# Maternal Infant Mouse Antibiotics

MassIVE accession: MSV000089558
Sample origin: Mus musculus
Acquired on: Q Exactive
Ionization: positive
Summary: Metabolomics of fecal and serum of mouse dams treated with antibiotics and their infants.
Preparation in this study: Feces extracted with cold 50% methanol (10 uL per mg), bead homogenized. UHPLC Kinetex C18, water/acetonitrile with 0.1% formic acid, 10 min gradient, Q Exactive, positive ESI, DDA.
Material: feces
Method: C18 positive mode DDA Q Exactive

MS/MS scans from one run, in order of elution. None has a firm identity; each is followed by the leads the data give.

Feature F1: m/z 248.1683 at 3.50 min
strong (>30%): 230.1471 231.1411 [C12H23O2S+] 153.1276 [C10H17O+] 135.1170 [C10H15+] 148.1204
medium (5-30%): 109.1014 [C8H13+] 67.0546 [C5H7+] 97.0650 [C6H9O+] 59.0497 [C3H7O+] 107.0857 [C8H11+] 124.0873 81.0701 [C6H9+] 101.0598 [C5H9O2+] 71.0495 [C4H7O+] 57.0340 [C3H5O+] 61.0111 [C2H5S+] 69.0703 [C5H9+] 95.0857 [C7H11+] 123.0807 [C8H11O+] 93.0701 [C7H9+] 212.1363 229.1439
Assignment: Ion formula probably C12H26NO2S+. This ion alone may not settle the call.

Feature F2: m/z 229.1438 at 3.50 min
strong (>30%): 147.1170 [C11H15+] 229.1437 [precursor] 165.1276 [C11H17O+]
medium (5-30%): 81.0701 [C6H9+] 123.1170 [C9H15+] 175.1119 [C12H15O+] 105.0700 [C8H9+] 157.1014 [C12H13+] 119.0857 [C9H11+] 121.1013 211.1330 [C12H19O3+] 148.1203 91.0543 [C7H7+] 67.0546 [C5H7+] 107.0857 [C8H11+] 193.1224 [C12H17O2+] 97.0649 [C6H9O+] 133.1013 [C10H13+] 166.1309 69.0703 [C5H9+]
weak (<5%): 109.1013 [C8H13+] 93.0700 [C7H9+]
Assignment: Likely the lipid FA 12:2;O2 (C12H20O4, [M+H]+).

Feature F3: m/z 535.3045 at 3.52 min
strong (>30%): 126.0221 [C2H8NO3S+] 85.0286 [C4H5O2+] 121.1014 401.3059 60.0813 [C3H10N+] 410.2899 [C23H40NO5+]
medium (5-30%): 144.1021 [C7H14NO2+] 107.0857 [C8H11+] 249.1850 [C16H25O2+] 133.1013 [C10H13+] 95.0857 [C7H11+] 402.3092 135.1170 [C10H15+] 93.0699 [C7H9+] 535.3040 [precursor] 162.0551 [C9H8NO2+] 81.0701 [C6H9+] 137.0963 [C9H13O+] 109.1014 [C8H13+] 109.0650 [C7H9O+] 147.1170 [C11H15+] 119.0858 [C9H11+]
Assignment: Ion C25H47N2O8S+, likely [M+H]+ of C25H46N2O8S; structure open.
Chance of each structure for C25H46N2O8S [M+H]+: C[N+](C)(C)CC(CC(=O)[O-])OC(=O)CCCCCCCC=CCCCCCC(=O)NCCS(=O)(=O)O (in silico): 0.18; other: 0.82

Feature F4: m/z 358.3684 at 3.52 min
strong (>30%): 358.3685 [precursor]
medium (5-30%): 163.0756 81.0701 [C6H9+] 105.0337 95.0857 [C7H11+] 109.1014 [C8H13+] 121.1014
weak (<5%): 305.2480 135.1171 [C10H15+] 123.1170 [C9H15+] 149.1328 [C11H17+] 107.0857 [C8H11+] 69.0703 [C5H9+] 202.2167 [C12H28NO+] 137.1327 [C10H17+] 93.0700 [C7H9+] 83.0858 [C6H11+] 55.0548 [C4H7+] 323.2584 177.1640 [C13H21+] 109.0651 119.0858
Assignment: Ion formula probably C22H48NO2+. This ion alone may not settle the call.

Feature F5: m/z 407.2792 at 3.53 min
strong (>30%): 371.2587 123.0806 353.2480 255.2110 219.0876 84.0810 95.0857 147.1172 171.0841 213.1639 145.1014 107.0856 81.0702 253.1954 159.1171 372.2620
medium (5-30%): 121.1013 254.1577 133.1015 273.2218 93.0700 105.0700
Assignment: Neutral losses: 2 H2O to 371.2587, 3 H2O to 353.2480. By mass alone: 159.1171 C12H15+, 147.1172 C11H15+, 145.1014 C11H13+, 133.1015 C10H13+, 123.0806 C8H11O+, 107.0856 C8H11+, 105.0700 C8H9+, 95.0857 C7H11+, 93.0700 C7H9+, 84.0810 C5H10N+, 81.0702 C6H9+. Possible markers: 84.0810 (lysine or pipecolate immonium). No formula scored well. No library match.

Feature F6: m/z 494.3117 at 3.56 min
strong (>30%): 180.1021 [C10H14NO2+] 204.0658 [C11H10NO3+]
medium (5-30%): 312.1961 303.1707 369.1449 146.0603 [C9H8NO+] 330.2070 [C20H28NO3+] 81.0701 [C6H9+] 176.0708 [C10H10NO2+] 182.0814 [C9H12NO3+] 376.2123 [C21H30NO5+] 151.1120 [C10H15O+] 165.0549 [C9H9O3+] 181.1055 136.0760 [C8H10NO+] 190.0502 [C10H8NO3+] 205.0693 313.1802 149.0963 [C10H13O+] 124.0759 [C7H10NO+] 93.0700 [C7H9+] 95.0857 [C7H11+]
Assignment: Ion formula probably C27H44NO7+. A better scan would help confirm this.

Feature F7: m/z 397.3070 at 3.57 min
strong (>30%): 70.0655 [C4H8N+] 272.1285 361.2856 [C22H37N2O2+]
medium (5-30%): 81.0702 [C6H9+] 379.2961 [C22H39N2O3+] 58.0657 [C3H8N+] 95.0857 [C7H11+] 72.0811 [C4H10N+] 109.1014 [C8H13+] 121.1013 67.0547 [C5H7+] 362.2893 279.2327 [C18H31O2+] 107.0857 [C8H11+] 155.1069 [C9H15O2+] 133.1013 [C10H13+] 332.2585 [C21H34NO2+] 93.0700 [C7H9+] 88.0759 [C4H10NO+] 135.1171 [C10H15+] 105.0700 [C8H9+] 119.0858 [C9H11+]
Assignment: Ion C22H41N2O4+, likely [M+H]+ of C22H40N2O4; structure open.

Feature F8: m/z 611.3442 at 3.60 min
strong (>30%): 180.1022 [C10H14NO2+]
medium (5-30%): 303.1707 [C17H23N2O3+] 181.1055
weak (<5%): 124.0759 304.1743
Assignment: Ion formula probably C33H47N4O7+. Class: Tetrapyrroles and derivatives.

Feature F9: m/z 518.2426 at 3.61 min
strong (>30%): 85.0286 [C4H5O2+] 86.0966 [C5H12N+] 438.2858 [C24H40NO6+] 127.0505 123.0443 [C7H7O2+] 277.1803 [C17H25O3+] 116.0708 [C5H10NO2+] 60.0813 [C3H10N+]
medium (5-30%): 81.0702 [C6H9+] 144.0813 [C10H10N+] 121.1013 439.2895 107.0856 [C8H11+] 93.0700 [C7H9+] 95.0857 [C7H11+] 310.1806 133.1015 [C10H13+] 95.0492 [C6H7O+] 81.0450 126.0221 [C2H8NO3S+] 109.1013 [C8H13+] 70.0656 [C4H8N+]
Assignment: Ion C24H40NO9S+, likely [M+H]+ of C24H39NO9S; structure open.

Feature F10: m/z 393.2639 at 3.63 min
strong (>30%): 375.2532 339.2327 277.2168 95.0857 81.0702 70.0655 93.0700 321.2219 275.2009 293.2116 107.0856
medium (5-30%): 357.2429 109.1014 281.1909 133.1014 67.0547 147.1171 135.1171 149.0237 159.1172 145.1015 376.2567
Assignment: Neutral losses: H2O to 375.2532, 2 H2O to 357.2429, 3 H2O to 339.2327. By mass alone: 159.1172 C12H15+, 147.1171 C11H15+, 145.1015 C11H13+, 135.1171 C10H15+, 133.1014 C10H13+, 109.1014 C8H13+, 107.0856 C8H11+, 95.0857 C7H11+, 93.0700 C7H9+, 81.0702 C6H9+, 70.0655 C4H8N+, 67.0547 C5H7+. Possible markers: 70.0655 (proline immonium). No formula scored well. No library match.

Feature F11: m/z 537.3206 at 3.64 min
strong (>30%): 85.0286 [C4H5O2+] 126.0222 [C2H8NO3S+]
medium (5-30%): 60.0814 [C3H10N+] 121.1013 412.3068 [C23H42NO5+] 107.0857 [C8H11+] 135.1169 [C10H15+] 283.1657 [C14H23N2O4+] 109.1015 [C8H13+] 95.0857 [C7H11+] 81.0701 [C6H9+] 231.1133 [C13H15N2O2+] 109.0650 [C7H9O+] 537.3207 [precursor] 93.0700 [C7H9+] 144.1021 [C7H14NO2+] 119.0858 [C9H11+] 159.1172 [C12H15+] 149.0966 [C10H13O+] 287.2219 [C16H31O4+] 133.1014 [C10H13+] 147.1171 [C11H15+]
Assignment: Ion C25H49N2O8S+, likely [M+H]+ of C25H48N2O8S; structure open. Class: Fatty Acyls. A better scan would help confirm this.
Chance of each structure for C25H48N2O8S [M+H]+: C[N+](C)(C)CC(CC(=O)[O-])OC(=O)CCCCCCCCCCCCCCC(=O)NCCS(=O)(=O)O (in silico): 0.19; other: 0.81

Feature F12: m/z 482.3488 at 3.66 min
strong (>30%): 429.3006 [C27H41O4+] 411.2902 [C27H39O3+] 95.0857 [C7H11+] 317.0665 393.2797 [C27H37O2+] 104.1072 81.0701 [C6H9+] 253.1955 [C19H25+] 107.0857 [C8H11+] 359.1601 121.1014 271.2064 109.1014 [C8H13+] 145.1012 [C11H13+] 269.1902 159.1171 [C12H15+] 147.1171 [C11H15+] 135.1169 [C10H15+] 161.1326 [C12H17+] 141.0913 [C8H13O2+] 133.1015 [C10H13+]
medium (5-30%): 267.1749
Assignment: Composition C27H48NO6+; not identified further. A better scan would help confirm this.

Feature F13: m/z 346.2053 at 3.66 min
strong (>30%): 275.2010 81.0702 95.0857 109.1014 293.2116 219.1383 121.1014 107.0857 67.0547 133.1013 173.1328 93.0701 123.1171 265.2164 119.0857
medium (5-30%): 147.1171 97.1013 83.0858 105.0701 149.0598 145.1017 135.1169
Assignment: By mass alone: 173.1328 C13H17+, 147.1171 C11H15+, 145.1017 C11H13+, 135.1169 C10H15+, 133.1013 C10H13+, 123.1171 C9H15+, 119.0857 C9H11+, 109.1014 C8H13+, 107.0857 C8H11+, 105.0701 C8H9+, 97.1013 C7H13+, 95.0857 C7H11+, 93.0701 C7H9+, 83.0858 C6H11+, 81.0702 C6H9+, 67.0547 C5H7+. No formula scored well. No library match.

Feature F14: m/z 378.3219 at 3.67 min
strong (>30%): 72.0811 93.0701 [C7H9+] 81.0701 [C6H9+] 95.0857 [C7H11+] 67.0546 [C5H7+] 70.0655 107.0856 [C8H11+] 109.1014 [C8H13+] 359.2691 361.2350 85.0651 [C5H9O+] 120.0657 361.2860 147.1170 [C11H15+] 275.2010 145.1014 [C11H13+] 255.1745 79.0545 [C6H7+]
medium (5-30%): 360.2744 121.1014 97.0650 [C6H9O+] 123.0805 [C8H11O+]
Assignment: Ion formula probably C20H44NO5+. This spectrum alone may not be enough to confirm it.

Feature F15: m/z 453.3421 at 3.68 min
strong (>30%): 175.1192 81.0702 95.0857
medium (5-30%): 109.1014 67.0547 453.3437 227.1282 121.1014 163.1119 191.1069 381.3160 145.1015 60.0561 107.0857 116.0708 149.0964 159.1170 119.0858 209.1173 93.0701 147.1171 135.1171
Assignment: By mass alone: 163.1119 C11H15O+, 159.1170 C12H15+, 149.0964 C10H13O+, 147.1171 C11H15+, 145.1015 C11H13+, 135.1171 C10H15+, 119.0858 C9H11+, 116.0708 C5H10NO2+, 109.1014 C8H13+, 107.0857 C8H11+, 95.0857 C7H11+, 93.0701 C7H9+, 81.0702 C6H9+, 67.0547 C5H7+. No formula scored well. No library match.

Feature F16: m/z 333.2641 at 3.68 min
strong (>30%): 279.2323 [C18H31O2+] 95.0857 [C7H11+] 149.0600 81.0702 [C6H9+] 109.1014 [C8H13+] 67.0547 [C5H7+] 150.0633 91.0544 [C7H7+] 123.1170 [C9H15+] 261.2218 [C18H29O+]
medium (5-30%): 205.0862 135.1170 [C10H15+] 69.0703 [C5H9+] 121.1014 280.2357 93.0700 [C7H9+] 107.0857 [C8H11+] 147.1172 [C11H15+] 243.2111 [C18H27+] 242.2118 83.0858 [C6H11+] 133.1014 [C10H13+]
Assignment: Tentatively 9,10,11-trihydroxyoctadecanoic acid, CCCCCCCC(O)C(O)C(O)CCCCCCCC(=O)O or a related isomer (C18H36O5, [M+H]+). Class: Fatty Acyls.
Chance of each structure for C18H36O5 [M+H]+: 9,10,11-trihydroxyoctadecanoic acid, CCCCCCCC(O)C(O)C(O)CCCCCCCC(=O)O: 0.11; Isophloionolic acid, O=C(O)CCCCCCCC(O)C(O)CCCCCCCCO: 0.05; 9,10,12-trihydroxyoctadecanoic acid, CCCCCCC(O)CC(O)C(O)CCCCCCCC(=O)O: 0.03; other: 0.81

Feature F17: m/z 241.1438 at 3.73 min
strong (>30%): 181.1225 [C11H17O2+] 163.1120 [C11H15O+] 111.0442 [C6H7O2+] 227.1281 [C12H19O4+] 153.1277 [C10H17O+] 191.1069 [C12H15O2+] 135.1171 [C10H15+] 83.0494 [C5H7O+]
medium (5-30%): 67.0547 [C5H7+] 145.1014 [C11H13+] 209.1176 [C12H17O3+] 109.1014 [C8H13+] 121.1014 111.0806 [C7H11O+] 173.0962 [C12H13O+] 95.0857 [C7H11+] 93.0700 [C7H9+] 97.0649 [C6H9O+] 107.0856 [C8H11+] 215.1186 81.0701 [C6H9+] 154.1310
Assignment: Ion C13H21O4+, likely [M+H]+ of C13H20O4; structure open.
Chance of each structure for C13H20O4 [M+H]+: methyl 7-(3-hydroxy-5-oxocyclopenten-1-yl)heptanoate, COC(=O)CCCCCCC1=CC(O)CC1=O: 0.09; methyl 7-(2,5-dioxocyclopentyl)heptanoate, COC(=O)CCCCCCC1C(=O)CCC1=O: 0.09; methyl 7-(2-methyl-5-oxo-2H-furan-4-yl)heptanoate, COC(=O)CCCCCCC1=CC(C)OC1=O: 0.04; methyl 7-(4-hydroxy-5-oxocyclopenten-1-yl)heptanoate, COC(=O)CCCCCCC1=CCC(O)C1=O: 0.04; other: 0.74

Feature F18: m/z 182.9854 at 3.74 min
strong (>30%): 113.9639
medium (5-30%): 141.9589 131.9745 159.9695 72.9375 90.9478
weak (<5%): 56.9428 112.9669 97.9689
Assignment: Reads as inorganic or metal-containing ion.

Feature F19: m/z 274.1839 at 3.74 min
strong (>30%): 137.1327 [C10H17+] 227.1281 95.0856 [C7H11+] 81.0701 [C6H9+] 191.1068 161.1327 [C12H17+] 241.1436 257.1573 [C14H25O2S+] 169.1050 [C10H17S+] 229.1259 [C12H21O2S+] 209.1176 135.1170 [C10H15+] 119.0857 [C9H11+] 179.1434 [C12H19O+] 69.0703 [C5H9+]
medium (5-30%): 181.1225 [C11H17O2+] 163.1119 [C11H15O+] 105.0700 [C8H9+] 133.1014 [C10H13+] 111.0443 [C6H7O2+] 67.0546 [C5H7+] 211.1153 [C12H19OS+]
Assignment: Ion formula probably C14H28NO2S+.

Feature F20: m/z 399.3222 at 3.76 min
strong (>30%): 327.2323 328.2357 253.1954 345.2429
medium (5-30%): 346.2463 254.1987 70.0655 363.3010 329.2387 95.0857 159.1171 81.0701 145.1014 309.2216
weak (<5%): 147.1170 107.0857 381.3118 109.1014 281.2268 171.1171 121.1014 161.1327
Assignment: Ion C22H43N2O4+, likely [M+H]+ of C22H42N2O4; structure open. Some main peaks are unassigned, so the spectrum may be mixed.

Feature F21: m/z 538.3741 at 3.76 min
strong (>30%): 162.1127 [C7H16NO3+] 271.2061 [C19H27O+] 95.0857 [C7H11+] 85.0286 [C4H5O2+] 150.0586 109.1015 [C8H13+] 107.0857 [C8H11+] 126.0223 147.1171 [C11H15+] 81.0702 [C6H9+] 161.1328 [C12H17+] 149.0965 [C10H13O+] 145.1014 [C11H13+] 159.1170 [C12H15+] 123.0807 [C8H11O+] 121.1015 133.1015 [C10H13+] 93.0699 [C7H9+]
medium (5-30%): 413.3048 [C27H41O3+] 119.0859 [C9H11+] 189.1277 [C13H17O+] 395.2951 [C27H39O2+]
Assignment: Ion formula probably C30H52NO7+.

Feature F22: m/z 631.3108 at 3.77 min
strong (>30%): 313.1526 [C16H22N2NaO3+] 315.1682 [C16H24N2NaO3+]
medium (5-30%): 295.1424 [C16H20N2NaO2+] 86.0967 [C5H12N+] 314.1563 116.0707 [C5H10NO2+] 89.0598 81.0701 [C6H9+] 180.1023 [C10H14NO2+] 339.1311 73.0289 [C3H5O2+] 107.0493 [C7H7O+] 188.0684 [C9H11NNaO2+] 119.0857 [C9H11+] 162.0552 [C9H8NO2+] 159.0921 [C10H11N2+] 133.0862 59.0497 [C3H7O+] 120.0810 [C8H10N+] 140.0686 [C5H11NNaO2+] 316.1717 109.1015 [C8H13+]
Assignment: Ion C33H44N4NaO7+, likely [M+Na]+ of C33H44N4O7; structure open. Class: Tetrapyrroles and derivatives. This ion alone may not settle the call.
